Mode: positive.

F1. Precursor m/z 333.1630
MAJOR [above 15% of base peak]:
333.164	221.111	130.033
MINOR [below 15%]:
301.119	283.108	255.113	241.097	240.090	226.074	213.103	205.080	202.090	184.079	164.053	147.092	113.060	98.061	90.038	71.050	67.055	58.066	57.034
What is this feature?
Tentative formulas, best first: C18H25N2O2S+ (78% of fragment height). The first would be C18H24N2O2S as [M+H]+. Under C18H25N2O2S+: main product ions: 255.113 C15H15N2O2+, 221.111 C12H17N2S+, 205.080 C11H13N2S+, 202.090 C9H16NO2S+, 147.092 C9H11N2+, 130.033 C5H8NOS+, 113.060 C6H9O2+, 98.061 C5H8NO+, 90.038 C3H8NS+, 71.050 C4H7O+, 58.066 C3H8N+. It comes off at 148 s.

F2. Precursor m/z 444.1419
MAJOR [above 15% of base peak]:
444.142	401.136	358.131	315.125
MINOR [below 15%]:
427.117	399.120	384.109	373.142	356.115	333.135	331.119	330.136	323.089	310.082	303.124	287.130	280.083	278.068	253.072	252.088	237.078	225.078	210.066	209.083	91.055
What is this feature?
Reads as metal adduct ion. It comes off at 148 s.

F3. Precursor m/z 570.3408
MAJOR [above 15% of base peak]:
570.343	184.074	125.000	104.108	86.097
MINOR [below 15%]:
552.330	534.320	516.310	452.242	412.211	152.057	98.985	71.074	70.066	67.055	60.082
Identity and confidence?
Tentatively the lipid LPC 18:1;O3 (C26H52NO10P, [M+H]+). A better scan would help confirm this. It comes off at 148 s.
Peak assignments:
60.082 C3H10N+
67.055 C5H7+
86.097 C5H12N+
98.985 H4O4P+
104.108 C5H14NO+
125.000 C2H6O4P+
184.074 C5H15NO4P+
412.211 C17H35NO8P+ (C9H18O2 lost)
452.242 C20H39NO8P+ (C6H14O2 lost)
570.343 C26H53NO10P+ precursor

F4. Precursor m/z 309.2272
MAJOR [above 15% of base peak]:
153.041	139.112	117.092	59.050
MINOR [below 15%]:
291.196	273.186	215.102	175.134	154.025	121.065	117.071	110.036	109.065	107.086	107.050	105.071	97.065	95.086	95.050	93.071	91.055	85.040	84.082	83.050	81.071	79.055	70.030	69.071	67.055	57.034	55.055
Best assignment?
Ion C15H33O6+, likely [M+H]+ of C15H32O6; structure open. It comes off at 149 s.
Peak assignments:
55.055 C4H7+
57.034 C3H5O+
59.050 C3H7O+
67.055 C5H7+
69.071 C5H9+
79.055 C6H7+
81.071 C6H9+
83.050 C5H7O+
91.055 C7H7+
93.071 C7H9+
95.050 C6H7O+
95.086 C7H11+
105.071 C8H9+
117.071 C9H9+ (C6H24O6 lost)
117.092 C6H13O2+ (C9H20O4 lost)
139.112 C9H15O+ (C6H18O5 lost)
153.041 C4H9O6+ (C11H24 lost)
Ranked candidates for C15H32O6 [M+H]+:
PPG (5), CC(O)COC(C)COC(C)COC(C)COC(C)CO, p=0.30
8-[2-(2-hydroxypropoxy)propoxy]nonane-1,6,7-triol, CC(O)COC(C)COC(C)C(O)C(O)CCCCCO, p=0.07
2-[2-(2-hydroxypropoxy)propoxy]-7-methyloctane-1,5,7-triol, CC(O)COC(C)COC(CO)CCC(O)CC(C)(C)O, p=0.07
CC(O)COC(C)COCC(C)OCC(C)OCC(C)O, p=0.06
other, p=0.50

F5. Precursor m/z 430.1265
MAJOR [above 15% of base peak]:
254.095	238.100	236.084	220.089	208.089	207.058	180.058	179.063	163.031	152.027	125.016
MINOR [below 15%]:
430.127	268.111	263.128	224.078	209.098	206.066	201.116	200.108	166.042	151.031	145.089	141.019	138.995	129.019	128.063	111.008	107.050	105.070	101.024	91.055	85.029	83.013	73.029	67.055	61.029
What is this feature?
Ion C19H25ClNO8+, likely [M+H]+ of C19H24ClNO8; structure open. It comes off at 149 s.
Peak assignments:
61.029 C2H5O2+
67.055 C5H7+
73.029 C3H5O2+
83.013 C4H3O2+
85.029 C4H5O2+
101.024 C4H5O3+
105.070 C8H9+
111.008 C5H3O3+
125.016 C7H6Cl+
141.019 C6H5O4+
151.031 C9H8Cl+
152.027 C8H7ClN+
163.031 C10H8Cl+
179.063 C11H12Cl+
180.058 C10H11ClN+
200.108 C13H14NO+
201.116 C13H15NO+•
207.058 C12H12ClO+
208.089 C12H15ClN+
209.098 C15H13O+
220.089 C16H12O+•
224.078 C7H14NO7+
236.084 C13H15ClNO+ (C6H10O7 lost)
238.100 C16H14O2+•
254.095 C13H17ClNO2+ (C6H8O6 lost)
430.127 C19H25ClNO8+ precursor
Ranked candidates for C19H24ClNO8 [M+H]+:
CN(OC1OC(C(=O)O)C(O)C(O)C1O)C1(c2ccccc2Cl)CCCCC1=O (in silico), p=0.15
other, p=0.85

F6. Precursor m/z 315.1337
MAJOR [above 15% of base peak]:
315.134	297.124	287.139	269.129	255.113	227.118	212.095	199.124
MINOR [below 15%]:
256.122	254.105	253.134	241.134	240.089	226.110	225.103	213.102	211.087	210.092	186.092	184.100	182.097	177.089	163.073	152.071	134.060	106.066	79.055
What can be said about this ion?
Tentatively C=CC1=C(C)C(=O)NC1=Cc1[nH]c(C=O)c(CCC(=O)O)c1C or a related isomer (C17H18N2O4, [M+H]+). Likely class: Tetrapyrroles and derivatives. It comes off at 150 s.
Peak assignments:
106.066 C7H8N+
134.060 C8H8NO+ (C9H11NO3 lost)
163.073 C5H11N2O4+ (C12H8 lost)
177.089 C6H13N2O4+ (C11H6 lost)
182.097 C13H12N+ (C4H7NO4 lost)
199.124 C13H15N2+ (C4H4O4 lost)
210.092 C14H12NO+ (C3H7NO3 lost)
212.095 C13H12N2O+•
225.103 C14H13N2O+ (C3H6O3 lost)
227.118 C14H15N2O+ (C3H4O3 lost)
255.113 C15H15N2O2+ (C2H4O2 lost)
297.124 C17H17N2O3+ (H2O lost)
315.134 C17H19N2O4+ precursor
Ranked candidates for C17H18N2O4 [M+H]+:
C=CC1=C(C)C(=O)NC1=Cc1[nH]c(C=O)c(CCC(=O)O)c1C, p=0.41
C=CC1=C(C)C(=Cc2[nH]c(C=O)c(CCC(=O)O)c2C)NC1=O, p=0.23
other, p=0.36

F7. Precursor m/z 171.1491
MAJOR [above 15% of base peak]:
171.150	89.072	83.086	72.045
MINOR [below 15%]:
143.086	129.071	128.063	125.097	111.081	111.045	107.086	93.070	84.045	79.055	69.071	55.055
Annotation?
Ion C9H19N2O+, likely [M+H]+ of C9H18N2O; structure open. It comes off at 150 s.
Peak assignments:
55.055 C4H7+ (C5H12N2O lost)
72.045 C3H6NO+ (C6H13N lost)
83.086 C6H11+ (C3H8N2O lost)
84.045 C4H6NO+ (C5H13N lost)
89.072 C3H9N2O+ (C6H10 lost)
93.070 C7H9+ (C2H10N2O lost)
107.086 C8H11+ (CH8N2O lost)
111.081 C7H11O+ (C2H8N2 lost)
171.150 C9H19N2O+ precursor
Ranked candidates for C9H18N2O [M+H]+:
3-Cyclohexyl-1,1-dimethylurea, CN(C)C(=O)NC1CCCCC1, p=0.40
other, p=0.60

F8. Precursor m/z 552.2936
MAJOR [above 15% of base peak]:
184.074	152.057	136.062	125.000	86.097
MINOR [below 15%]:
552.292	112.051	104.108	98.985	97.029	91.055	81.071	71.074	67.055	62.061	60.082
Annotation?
Fragments with one fitting formula: 104.108 C5H14NO+, 86.097 C5H12N+, 60.082 C3H10N+. It comes off at 152 s.

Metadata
Species: Mus musculus
Instrument: Q Exactive Plus
Study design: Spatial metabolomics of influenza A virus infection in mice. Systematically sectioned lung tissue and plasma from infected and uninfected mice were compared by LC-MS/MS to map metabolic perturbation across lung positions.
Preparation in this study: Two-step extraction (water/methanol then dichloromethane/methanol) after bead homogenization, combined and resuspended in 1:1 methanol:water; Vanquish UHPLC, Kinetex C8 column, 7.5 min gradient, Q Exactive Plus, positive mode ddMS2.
Treatment: influenza A virus infection
Extract: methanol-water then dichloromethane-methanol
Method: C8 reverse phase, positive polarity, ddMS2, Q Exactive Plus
Health: influenza
Latitude and longitude as deposited: 35.19 N, 97.44 W
Material: lung tissue
Dataset: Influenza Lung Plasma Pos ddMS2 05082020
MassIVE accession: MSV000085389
